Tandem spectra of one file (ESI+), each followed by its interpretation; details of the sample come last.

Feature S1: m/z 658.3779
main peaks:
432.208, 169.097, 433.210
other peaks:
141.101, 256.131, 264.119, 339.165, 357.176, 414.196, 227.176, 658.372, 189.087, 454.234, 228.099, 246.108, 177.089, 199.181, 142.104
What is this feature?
Fragments: 432.208 C17H30N5O8+, 256.131 C12H14N7+, 227.176 C12H23N2O2+, 189.087 C7H13N2O4+, 177.089 C7H9N6+, 169.097 C8H13N2O2+. Ion C29H52N7O10+, likely [M+H]+ of C29H51N7O10; structure open. Class: Polypeptides. (p = 0.88). Elutes at 3.0 min.

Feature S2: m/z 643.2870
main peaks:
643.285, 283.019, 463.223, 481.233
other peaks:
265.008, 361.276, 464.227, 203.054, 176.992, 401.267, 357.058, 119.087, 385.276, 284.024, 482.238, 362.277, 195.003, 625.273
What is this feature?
Fragment formulas: 463.223 C23H37NaO6P+, 361.276 C23H37O3+, 283.019 C6H13NaO9P+, 265.008 C6H11NaO8P+, 203.054 C6H12NaO6+, 176.992 C3H7NaO5P+. Tentatively the lipid LPI 20:4 (C29H49O12P, [M+Na]+). (p = 0.57). Elutes at 6.6 min.

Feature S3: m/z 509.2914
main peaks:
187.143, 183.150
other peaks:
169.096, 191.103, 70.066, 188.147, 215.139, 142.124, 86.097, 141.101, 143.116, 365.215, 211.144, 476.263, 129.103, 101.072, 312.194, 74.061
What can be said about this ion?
Low-mass fragments fit 142.124 C8H16NO+, 129.103 C6H13N2O+, 86.097 C5H12N+, 74.061 C3H8NO+, 70.066 C4H8N+. Commonly read as 70.066 (proline immonium), though other structures fit. Elutes at 3.4 min.

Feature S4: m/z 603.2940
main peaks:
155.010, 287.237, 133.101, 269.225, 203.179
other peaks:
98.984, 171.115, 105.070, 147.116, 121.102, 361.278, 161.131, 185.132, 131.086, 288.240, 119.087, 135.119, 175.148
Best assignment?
Peaks explained: 287.237 C20H31O+, 155.010 C3H8O5P+, 133.101 C10H13+. Best ion formula, uncertain: C29H48O11P+. (p = 0.69). Elutes at 6.6 min.

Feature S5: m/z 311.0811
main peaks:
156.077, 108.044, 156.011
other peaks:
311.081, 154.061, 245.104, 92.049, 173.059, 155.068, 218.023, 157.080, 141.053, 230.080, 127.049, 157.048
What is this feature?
[M+H]+ of C12H14N4O4S, probably Sulfadimethoxine, COc1cc(NS(=O)(=O)c2ccc(N)cc2)nc(OC)n1. (p = 0.79). Elutes at 4.3 min.
Chance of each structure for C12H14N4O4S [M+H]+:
79% Sulfadimethoxine, COc1cc(NS(=O)(=O)c2ccc(N)cc2)nc(OC)n1
9% sulphamoprine, COc1cc(OC)nc(NS(=O)(=O)c2ccc(N)cc2)n1
5% Sulfadoxine, COc1ncnc(NS(=O)(=O)c2ccc(N)cc2)c1OC
7% other

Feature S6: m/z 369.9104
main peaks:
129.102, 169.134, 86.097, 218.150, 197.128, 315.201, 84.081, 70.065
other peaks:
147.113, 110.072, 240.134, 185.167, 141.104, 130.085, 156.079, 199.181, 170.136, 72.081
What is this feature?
Low-mass fragments fit 169.134 C9H17N2O+, 147.113 C6H15N2O2+, 86.097 C5H12N+, 84.081 C5H10N+, 72.081 C4H10N+, 70.065 C4H8N+. Commonly read as 86.097 (leucine or isoleucine immonium), 84.081 (lysine or pipecolate immonium), 70.065 (proline immonium), though other structures fit. Elutes at 3.6 min.

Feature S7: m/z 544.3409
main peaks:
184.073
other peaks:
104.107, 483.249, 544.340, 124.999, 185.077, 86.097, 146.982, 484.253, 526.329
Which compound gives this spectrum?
Main product ions: 124.999 C2H6O4P+, 104.107 C5H14NO+. Probably LPC 20:4, C28H50NO7P, as [M+H]+. (p = 0.73). Elutes at 6.8 min.

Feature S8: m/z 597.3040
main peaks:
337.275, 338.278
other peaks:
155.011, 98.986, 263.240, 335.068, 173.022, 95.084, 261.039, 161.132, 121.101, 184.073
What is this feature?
Fragment formulas: 337.275 C21H37O3+, 155.011 C3H8O5P+. Tentatively the lipid LPI 18:2 (C27H49O12P, [M+H]+). (p = 0.67). Elutes at 6.5 min.

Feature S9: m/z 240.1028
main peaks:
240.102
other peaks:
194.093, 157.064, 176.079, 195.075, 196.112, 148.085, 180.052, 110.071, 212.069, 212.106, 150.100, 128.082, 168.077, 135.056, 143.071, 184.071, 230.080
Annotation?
Composition C15H14NO2+; not identified further. A better scan would help confirm this. Elutes at 0.5 min.

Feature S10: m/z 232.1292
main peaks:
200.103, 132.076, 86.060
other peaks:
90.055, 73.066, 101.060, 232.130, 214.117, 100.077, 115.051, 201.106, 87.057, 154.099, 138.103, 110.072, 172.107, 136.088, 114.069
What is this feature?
Main product ions: 200.103 C8H14N3O3+, 132.076 C4H10N3O2+. Ion C9H18N3O4+, likely [M+H]+ of C9H17N3O4; structure open. (p = 0.79). Elutes at 0.4 min.

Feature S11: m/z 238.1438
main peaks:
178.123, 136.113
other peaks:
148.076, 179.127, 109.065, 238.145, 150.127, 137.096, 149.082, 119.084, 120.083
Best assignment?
Assigned ions: 178.123 C11H16NO+, 148.076 C9H10NO+, 136.113 C9H14N+. Ion C13H20NO3+, likely [M+H]+ of C13H19NO3; structure open. (p = 0.86). Elutes at 5.4 min.

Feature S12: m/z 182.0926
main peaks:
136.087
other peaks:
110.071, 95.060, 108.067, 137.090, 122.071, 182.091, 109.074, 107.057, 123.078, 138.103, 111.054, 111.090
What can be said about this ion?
Main product ions: 136.087 C7H10N3+, 110.071 C5H8N3+. Best ion formula, uncertain: C8H12N3O2+. (p = 0.75). Elutes at 0.4 min.

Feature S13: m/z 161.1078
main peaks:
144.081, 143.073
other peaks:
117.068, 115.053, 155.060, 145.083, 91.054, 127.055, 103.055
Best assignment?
Assigned ions: 144.081 C10H10N+, 91.054 C7H7+. [M+H]+ of C10H12N2, probably Tryptamine, NCCc1c[nH]c2ccccc12. (p = 0.83). Elutes at 1.2 min.
Chance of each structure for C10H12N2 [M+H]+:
83% Tryptamine, NCCc1c[nH]c2ccccc12
17% other

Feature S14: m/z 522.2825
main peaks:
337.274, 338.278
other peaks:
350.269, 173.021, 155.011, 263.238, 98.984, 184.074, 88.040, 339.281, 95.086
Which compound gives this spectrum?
Assigned ions: 350.269 C21H36NO3+, 337.274 C21H37O3+. Probably LPS 18:2, C24H44NO9P, as [M+H]+. (p = 0.72). Elutes at 6.6 min.

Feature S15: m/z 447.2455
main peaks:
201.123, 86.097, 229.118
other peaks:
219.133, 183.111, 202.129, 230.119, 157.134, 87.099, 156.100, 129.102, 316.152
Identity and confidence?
Main product ions: 229.118 C10H17N2O4+, 219.133 C9H19N2O4+, 201.123 C9H17N2O3+, 86.097 C5H12N+. Tentatively Asp-Leu-Leu-Ser, CC(C)CC(NC(=O)C(N)CC(=O)O)C(=O)NC(CC(C)C)C(=O)NC(CO)C(=O)O or a related isomer (C19H34N4O8, [M+H]+). Class: Polypeptides. (p = 0.52). Elutes at 3.0 min.

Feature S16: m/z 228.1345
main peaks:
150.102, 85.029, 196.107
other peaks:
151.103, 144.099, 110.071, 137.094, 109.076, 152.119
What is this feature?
Ion C10H18N3O3+, likely [M+H]+ of C10H17N3O3; structure open. A better scan would help confirm this. (p = 0.80). Elutes at 0.8 min.
Chance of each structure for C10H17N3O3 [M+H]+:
31% Cordycedipeptide A, CCC(C)C1NC(=O)C(CC(N)=O)NC1=O
17% CC(C)CC1NC(=O)C(CC(N)=O)NC1=O
52% other

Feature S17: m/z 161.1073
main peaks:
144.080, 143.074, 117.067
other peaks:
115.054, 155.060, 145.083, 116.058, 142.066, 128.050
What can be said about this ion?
Best ion formula, uncertain: C10H13N2+. Another ion of the same compound would help confirm this. (p = 0.82). Elutes at 1.2 min.

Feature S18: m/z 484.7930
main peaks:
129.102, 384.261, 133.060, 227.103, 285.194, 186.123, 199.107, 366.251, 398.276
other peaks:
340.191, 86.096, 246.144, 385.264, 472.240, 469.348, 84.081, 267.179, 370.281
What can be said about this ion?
Low-mass fragments fit 86.096 C5H12N+, 84.081 C5H10N+. Commonly read as 86.096 (leucine or isoleucine immonium), though other structures fit. Elutes at 3.7 min.

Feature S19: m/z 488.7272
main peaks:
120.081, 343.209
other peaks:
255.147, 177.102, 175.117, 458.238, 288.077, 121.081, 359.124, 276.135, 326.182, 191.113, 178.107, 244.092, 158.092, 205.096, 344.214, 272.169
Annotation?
Low-mass fragments fit 158.092 C6H12N3O2+, 120.081 C8H10N+. Commonly read as 120.081 (phenylalanine immonium), though other structures fit. Elutes at 2.9 min.

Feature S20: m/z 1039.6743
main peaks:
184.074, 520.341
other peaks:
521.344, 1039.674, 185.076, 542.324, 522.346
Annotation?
Best ion formula, uncertain: C52H101N2O14P2+. (p = 0.78). Elutes at 6.7 min.

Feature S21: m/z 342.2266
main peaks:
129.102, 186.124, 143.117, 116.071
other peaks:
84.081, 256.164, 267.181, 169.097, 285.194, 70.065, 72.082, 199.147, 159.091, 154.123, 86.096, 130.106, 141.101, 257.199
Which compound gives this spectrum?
Low-mass fragments fit 159.091 C10H11N2+, 116.071 C5H10NO2+, 86.096 C5H12N+, 84.081 C5H10N+, 72.082 C4H10N+, 70.065 C4H8N+. Commonly read as 84.081 (lysine or pipecolate immonium), though other structures fit. Elutes at 3.4 min.

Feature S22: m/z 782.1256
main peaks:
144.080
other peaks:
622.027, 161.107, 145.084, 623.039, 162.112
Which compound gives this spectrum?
Low-mass fragments fit 161.107 C10H13N2+, 144.080 C10H10N+. Elutes at 1.2 min.

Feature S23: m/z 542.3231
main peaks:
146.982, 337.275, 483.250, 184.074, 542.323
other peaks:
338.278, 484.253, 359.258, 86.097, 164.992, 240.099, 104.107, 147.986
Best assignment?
Peaks explained: 337.275 C21H37O3+, 146.982 C2H5NaO4P+. Ion C26H50NNaO7P+, likely [M+Na]+ of C26H50NO7P; structure open. (p = 0.99). Elutes at 6.7 min.

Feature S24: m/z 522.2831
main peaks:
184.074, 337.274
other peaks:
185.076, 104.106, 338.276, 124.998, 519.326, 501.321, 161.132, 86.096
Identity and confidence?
Probably LPS 18:2, C24H44NO9P, as [M+H]+. A better scan would help confirm this. (p = 0.81). Elutes at 6.6 min.

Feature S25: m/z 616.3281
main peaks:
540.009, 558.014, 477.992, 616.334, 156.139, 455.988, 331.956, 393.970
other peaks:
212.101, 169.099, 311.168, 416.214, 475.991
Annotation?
Best ion formula, uncertain: C24H47N7NaO10+. Another ion of the same compound would help confirm this. Some main peaks are unassigned, so the spectrum may be mixed. Elutes at 1.1 min.

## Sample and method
Source given for the study: food metagenome
Acquired on: maXis
Sample: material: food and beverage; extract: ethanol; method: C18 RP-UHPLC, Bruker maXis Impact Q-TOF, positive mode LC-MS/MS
Title: Global Foodomics dataset 3500
Repository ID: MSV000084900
